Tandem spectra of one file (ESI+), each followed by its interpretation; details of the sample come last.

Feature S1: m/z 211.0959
vs [>60%]: 149.0593 [C9H9O2+ from *CCOC(=O)c1ccccc1]. s [25-60%]: 105.0344 [C7H5O+ benzoyl]. m [5-25%]: 99.0869	105.0149	112.0824	148.9846	150.0621	153.0537 [C8H9O3+]	205.0431.
ID: Likely 2-(2-Hydroxyethoxy)ethyl benzoate, O=C(OCCOCCO)c1ccccc1 (C11H14O4, [M+H]+). Likely class: Benzene and substituted derivatives. Observed at 73 s.
Candidates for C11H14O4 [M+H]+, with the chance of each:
  2-(2-Hydroxyethoxy)ethyl benzoate, O=C(OCCOCCO)c1ccccc1 74%
  not listed 26%

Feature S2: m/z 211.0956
vs [>60%]: 149.0595 [C9H9O2+ from *CCOC(=O)c1ccccc1]. m [5-25%]: 105.0246	105.0368	125.0611 [C7H9O2+]	133.0977	150.0548	162.0034	177.0606. w [<5%]: 149.1487	153.0634	193.1610	209.1161.
ID: Likely 2-(2-Hydroxyethoxy)ethyl benzoate, O=C(OCCOCCO)c1ccccc1 (C11H14O4, [M+H]+). Likely class: Benzene and substituted derivatives. This scan alone may not settle the call. Observed at 75 s.
Candidates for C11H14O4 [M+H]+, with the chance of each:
  2-(2-Hydroxyethoxy)ethyl benzoate, O=C(OCCOCCO)c1ccccc1 77%
  not listed 23%

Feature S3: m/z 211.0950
vs [>60%]: 149.0605 [C9H9O2+ from *CCOC(=O)c1ccccc1]. s [25-60%]: 105.0346 [C7H5O+ benzoyl]	211.0948 [C11H15O4+ precursor]. m [5-25%]: 121.0644 [C8H9O+]	135.0464	150.0511	153.0466	167.0786	193.1394	195.1259.
ID: Likely 2-(2-Hydroxyethoxy)ethyl benzoate, O=C(OCCOCCO)c1ccccc1 (C11H14O4, [M+H]+). Likely class: Benzene and substituted derivatives. Observed at 76 s.
Candidates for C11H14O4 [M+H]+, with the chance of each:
  2-(2-Hydroxyethoxy)ethyl benzoate, O=C(OCCOCCO)c1ccccc1 80%
  not listed 20%

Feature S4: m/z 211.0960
vs [>60%]: 149.0590 [C9H9O2+]. s [25-60%]: 105.0333 [C7H5O+]. m [5-25%]: 125.0624	143.0641	150.0097	150.0338	150.0559	165.0565 [C9H9O3+]	165.0912 [C10H13O2+]	167.0621	167.0845	195.0704. w [<5%]: 99.0444	134.0167.
ID: C11H15O4+; most likely C11H14O4 as [M+H]+. No structure assigned. Observed at 77 s.
Candidates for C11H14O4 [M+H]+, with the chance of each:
  2-(2-Hydroxyethoxy)ethyl benzoate, O=C(OCCOCCO)c1ccccc1 14%
  not listed 86%

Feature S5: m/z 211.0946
vs [>60%]: 149.0602 [C9H9O2+ from *CCOC(=O)c1ccccc1]. s [25-60%]: 105.0340 [C7H5O+ benzoyl]. m [5-25%]: 105.0123	150.0636	165.0573	167.0685 [C9H11O3+]	179.0162	194.1028. w [<5%]: 193.0849 [C11H13O3+]	195.0613.
ID: Likely 2-(2-Hydroxyethoxy)ethyl benzoate, O=C(OCCOCCO)c1ccccc1 (C11H14O4, [M+H]+). Likely class: Benzene and substituted derivatives. Observed at 78 s.
Candidates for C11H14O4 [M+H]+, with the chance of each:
  2-(2-Hydroxyethoxy)ethyl benzoate, O=C(OCCOCCO)c1ccccc1 74%
  not listed 26%

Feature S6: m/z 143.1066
vs [>60%]: 143.1062 [C8H15O2+ precursor]. s [25-60%]: 125.0974 [C8H13O+]. m [5-25%]: 97.1034	107.0836	131.9834. w [<5%]: 83.0861 [C6H11+]	85.0387	107.0583	131.0824.
ID: C8H15O2+; most likely C8H14O2 as [M+H]+. No structure assigned. This scan alone may not settle the call. Observed at 79 s.
Candidates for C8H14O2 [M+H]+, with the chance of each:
  CCCC1CCCC(=O)O1 20%
  2-hydroxy-2,5,5-trimethylcyclopentan-1-one, CC1(C)CCC(C)(O)C1=O 4%
  gamma-Octanolactone, CCCCC1CCC(=O)O1 3%
  3,6-Octanedione, CCC(=O)CCC(=O)CC 3%
  not listed 70%

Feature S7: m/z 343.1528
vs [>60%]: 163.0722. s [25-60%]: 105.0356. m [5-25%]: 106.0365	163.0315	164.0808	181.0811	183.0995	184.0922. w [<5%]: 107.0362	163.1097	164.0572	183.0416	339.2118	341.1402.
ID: Composition C20H23O5+; not identified further. This scan alone may not settle the call. Some main peaks are unassigned, so the spectrum may be mixed. Observed at 86 s.

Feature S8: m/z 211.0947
vs [>60%]: 149.0593 [C9H9O2+ from *CCOC(=O)c1ccccc1]. s [25-60%]: 105.0351 [C7H5O+ benzoyl]. m [5-25%]: 95.0885	105.0020	105.0862	106.0345	143.0840	150.0272	150.0554	151.0368	153.0829	192.9813	195.1287.
ID: Likely 2-(2-Hydroxyethoxy)ethyl benzoate, O=C(OCCOCCO)c1ccccc1 (C11H14O4, [M+H]+). Likely class: Benzene and substituted derivatives. This scan alone may not settle the call. Observed at 86 s.
Candidates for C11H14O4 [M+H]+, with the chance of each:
  2-(2-Hydroxyethoxy)ethyl benzoate, O=C(OCCOCCO)c1ccccc1 71%
  not listed 29%

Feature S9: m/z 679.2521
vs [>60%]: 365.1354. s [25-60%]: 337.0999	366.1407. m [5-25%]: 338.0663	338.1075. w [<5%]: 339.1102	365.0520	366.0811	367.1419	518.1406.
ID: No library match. Formula candidates: C33H43O15+ 0.09. Observed at 87 s.

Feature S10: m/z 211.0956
vs [>60%]: 149.0603 [C9H9O2+]. m [5-25%]: 95.0852 [C7H11+]	104.8827	105.0222	106.0367	123.0155	137.0586 [C8H9O2+]	149.0312	150.0681	153.0587	153.9914	169.0881. w [<5%]: 133.0113	187.0056.
ID: Tentative composition C11H15O4+. Observed at 88 s.

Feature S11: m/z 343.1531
vs [>60%]: 163.0747 [C10H11O2+ from *CC(C)OC(=O)c1ccccc1]. m [5-25%]: 105.0314	164.0775	183.0932	183.1030 [C10H15O3+]	273.0674. w [<5%]: 106.0407	121.0335	221.0843	243.0129	283.0264	314.2010	325.1787	333.2076.
ID: Likely Di(propylene glycol) dibenzoate, CC(COCC(C)OC(=O)c1ccccc1)OC(=O)c1ccccc1 (C20H22O5, [M+H]+). Observed at 88 s.
Candidates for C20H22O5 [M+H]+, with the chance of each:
  Di(propylene glycol) dibenzoate, CC(COCC(C)OC(=O)c1ccccc1)OC(=O)c1ccccc1 83%
  not listed 17%

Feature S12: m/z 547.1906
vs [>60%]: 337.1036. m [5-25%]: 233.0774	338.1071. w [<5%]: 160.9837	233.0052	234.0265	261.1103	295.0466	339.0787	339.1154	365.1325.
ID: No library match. Formula candidates: C26H31N2O11+ 0.14. Observed at 89 s.

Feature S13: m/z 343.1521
vs [>60%]: 163.0741 [C10H11O2+ from *CC(C)OC(=O)c1ccccc1]. m [5-25%]: 105.0332 [C7H5O+ benzoyl]	164.0767	183.1015 [C10H15O3+]	300.9189. w [<5%]: 80.9465	105.0073	157.1127	163.0064	183.0153	183.0634	184.0910	265.2439	336.9947.
ID: Likely Di(propylene glycol) dibenzoate, CC(COCC(C)OC(=O)c1ccccc1)OC(=O)c1ccccc1 (C20H22O5, [M+H]+). This scan alone may not settle the call. Observed at 89 s.
Candidates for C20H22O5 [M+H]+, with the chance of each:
  Di(propylene glycol) dibenzoate, CC(COCC(C)OC(=O)c1ccccc1)OC(=O)c1ccccc1 77%
  not listed 23%

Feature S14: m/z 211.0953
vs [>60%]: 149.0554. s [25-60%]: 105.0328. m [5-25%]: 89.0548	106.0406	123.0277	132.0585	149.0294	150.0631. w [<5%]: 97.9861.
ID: Composition C11H15O4+; not identified further. This scan alone may not settle the call. Some main peaks are unassigned, so the spectrum may be mixed. Observed at 89 s.

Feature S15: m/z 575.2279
vs [>60%]: 337.0978	365.1408 [C22H21O5+]. s [25-60%]: 366.1153. m [5-25%]: 215.0205 [C8H7O7+]	233.0795	261.1059	262.1016	338.1118	366.1411	367.1520. w [<5%]: 233.0424	315.0364	357.1995	366.0820.
ID: C31H36NaO9+; most likely C31H36O9 as [M+Na]+. No structure assigned. Observed at 93 s.

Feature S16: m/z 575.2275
vs [>60%]: 337.1036	365.1325 [C20H22NaO5+]. s [25-60%]: 261.1075 [C13H18NaO4+]	366.1391. m [5-25%]: 106.0336	233.0539	233.0726	234.0711	261.0720	338.1057	481.1439 [C24H26NaO9+]. w [<5%]: 321.2039	342.1343	367.1543.
ID: C31H36NaO9+; most likely C31H36O9 as [M+Na]+. No structure assigned. Observed at 96 s.

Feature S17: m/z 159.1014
vs [>60%]: 141.0902 [C8H13O2+]. s [25-60%]: 97.0668. m [5-25%]: 83.0468	113.0986	142.0979	159.0976.
ID: C8H15O3+; most likely C8H14O3 as [M+H]+. No structure assigned. Observed at 97 s.
Candidates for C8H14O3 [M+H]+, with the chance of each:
  3,4,6,7,8,8a-hexahydro-2H-cyclopenta[b][1,4]dioxepin-5a-ol, OC12CCCC1OCCCO2 18%
  2-hydroxyoctanedial, O=CCCCCCC(O)C=O 13%
  2-hydroxypropyl pent-3-enoate, CC=CCC(=O)OCC(C)O 7%
  3-Oxooctanoic acid, CCCCCC(=O)CC(=O)O 6%
  not listed 56%

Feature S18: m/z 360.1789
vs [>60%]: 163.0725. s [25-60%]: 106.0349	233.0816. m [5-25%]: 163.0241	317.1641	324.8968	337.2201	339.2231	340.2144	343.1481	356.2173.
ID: Composition C20H26NO5+; not identified further. This scan alone may not settle the call. Some main peaks are unassigned, so the spectrum may be mixed. Observed at 103 s.

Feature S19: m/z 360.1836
vs [>60%]: 163.0759 [C10H11O2+]. m [5-25%]: 105.0270	105.0348 [C7H5O+]	163.0219	164.0804	226.1023	230.9958	241.0186	319.1311	344.1130. w [<5%]: 163.1923	169.0645	235.0156.
ID: [M+NH4]+ of C20H22O5; a weak lead is Di(propylene glycol) dibenzoate, CC(COCC(C)OC(=O)c1ccccc1)OC(=O)c1ccccc1 or something close to it. This scan alone may not settle the call. Observed at 105 s.
Candidates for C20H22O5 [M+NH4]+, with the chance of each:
  Di(propylene glycol) dibenzoate, CC(COCC(C)OC(=O)c1ccccc1)OC(=O)c1ccccc1 23%
  2-(2-benzoyloxypropoxy)propyl benzoate, CC(COC(=O)c1ccccc1)OCC(C)OC(=O)c1ccccc1 8%
  2-(1-benzoyloxypropan-2-yloxy)propyl benzoate, CC(COC(=O)c1ccccc1)OC(C)COC(=O)c1ccccc1 7%
  3-(3-benzoyloxypropoxy)propyl benzoate, O=C(OCCCOCCCOC(=O)c1ccccc1)c1ccccc1 6%
  not listed 56%

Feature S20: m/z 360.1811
vs [>60%]: 163.0766 [C10H11O2+]. s [25-60%]: 164.0699 [C9H10NO2+]. m [5-25%]: 199.0460	229.0288	273.0623	289.0927	357.2364. w [<5%]: 251.1231.
ID: Tentative composition C20H26NO5+. This scan alone may not settle the call. Observed at 105 s.
Candidates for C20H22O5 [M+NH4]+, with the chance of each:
  Di(propylene glycol) dibenzoate, CC(COCC(C)OC(=O)c1ccccc1)OC(=O)c1ccccc1 30%
  3-(2-benzoyloxypropoxy)propyl benzoate, CC(COCCCOC(=O)c1ccccc1)OC(=O)c1ccccc1 3%
  not listed 67%

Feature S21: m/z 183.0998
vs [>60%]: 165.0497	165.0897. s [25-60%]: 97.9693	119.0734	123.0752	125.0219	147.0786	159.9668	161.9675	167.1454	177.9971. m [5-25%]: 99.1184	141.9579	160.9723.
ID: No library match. No formula scored well. Mass differences fit H2O to 165.0897, 2 H2O to 147.0786. Fragments with one fitting formula: 99.1184 C7H15+. Observed at 109 s.

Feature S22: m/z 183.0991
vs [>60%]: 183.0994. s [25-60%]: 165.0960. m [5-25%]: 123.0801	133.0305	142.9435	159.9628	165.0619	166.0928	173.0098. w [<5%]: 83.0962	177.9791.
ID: Tentative composition C10H15O3+. This scan alone may not settle the call. Observed at 110 s.

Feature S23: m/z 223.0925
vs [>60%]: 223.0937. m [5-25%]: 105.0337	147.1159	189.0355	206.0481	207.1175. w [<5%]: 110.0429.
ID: Tentative composition C10H16NaO4+. This ion alone may not settle the call. Observed at 111 s.

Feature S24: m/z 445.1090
vs [>60%]: 233.0797. m [5-25%]: 189.0563 [C11H9O3+]	231.0382	283.0085	315.0705	337.0872 [C14H18NaO8+]	365.0373	371.1764	442.8990	443.0820	443.1257	445.1073 [C20H22NaO10+ precursor]. w [<5%]: 261.0498 [C15H10NaO3+]	430.0515.
ID: [M+Na]+ of C20H22O10; a weak lead is Oc1ccc(C2Oc3cc(OC4OCC(O)C(O)C4O)cc(O)c3CC2O)cc1O or something close to it. This ion alone may not settle the call. Observed at 111 s.

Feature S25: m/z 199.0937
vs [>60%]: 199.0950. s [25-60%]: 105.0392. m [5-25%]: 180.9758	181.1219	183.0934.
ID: Tentative composition C10H15O4+. This scan alone may not settle the call. Observed at 112 s.

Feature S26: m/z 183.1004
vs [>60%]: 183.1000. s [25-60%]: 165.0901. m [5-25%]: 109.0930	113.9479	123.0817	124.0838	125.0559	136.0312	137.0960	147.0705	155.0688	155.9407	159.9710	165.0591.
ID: Tentative composition C10H15O3+. Observed at 116 s.

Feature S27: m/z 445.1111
vs [>60%]: 233.0760 [C11H14NaO4+]	445.1060 [C20H22NaO10+ precursor]. s [25-60%]: 234.0730. m [5-25%]: 161.0574 [C8H10NaO2+]	165.0947	179.0351 [C9H7O4+]	197.1009	205.0932	225.0484	225.1084	233.0330	234.0527	292.0894	389.1823.
ID: Tentative composition C20H22NaO10+. This ion alone may not settle the call. Observed at 117 s.

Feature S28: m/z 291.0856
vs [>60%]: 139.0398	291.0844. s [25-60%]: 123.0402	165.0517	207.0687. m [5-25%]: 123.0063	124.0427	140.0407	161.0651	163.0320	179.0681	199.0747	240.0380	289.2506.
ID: C15H15O6+; most likely C15H14O6 as [M+H]+. No structure assigned. Observed at 120 s.

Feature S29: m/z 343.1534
vs [>60%]: 163.0762 [C10H11O2+]. m [5-25%]: 105.0363	163.0244	164.0766. w [<5%]: 97.0527	99.0727	127.0416	139.0408	149.0507	162.9529	193.0514	213.0149	325.1006	340.2163.
ID: [M+H]+ of C20H22O5; best candidate, uncertain: Di(propylene glycol) dibenzoate, CC(COCC(C)OC(=O)c1ccccc1)OC(=O)c1ccccc1. This scan alone may not settle the call. Observed at 121 s.
Candidates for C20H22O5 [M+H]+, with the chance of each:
  Di(propylene glycol) dibenzoate, CC(COCC(C)OC(=O)c1ccccc1)OC(=O)c1ccccc1 59%
  2-(2-benzoyloxypropoxy)propyl benzoate, CC(COC(=O)c1ccccc1)OCC(C)OC(=O)c1ccccc1 5%
  not listed 36%

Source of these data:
Source: Homo sapiens
Instrument: maXis
Extract: 80% methanol
Clinical group: deceased
Material: skin swab
Treatment: decomposition of donor body outdoors
Method: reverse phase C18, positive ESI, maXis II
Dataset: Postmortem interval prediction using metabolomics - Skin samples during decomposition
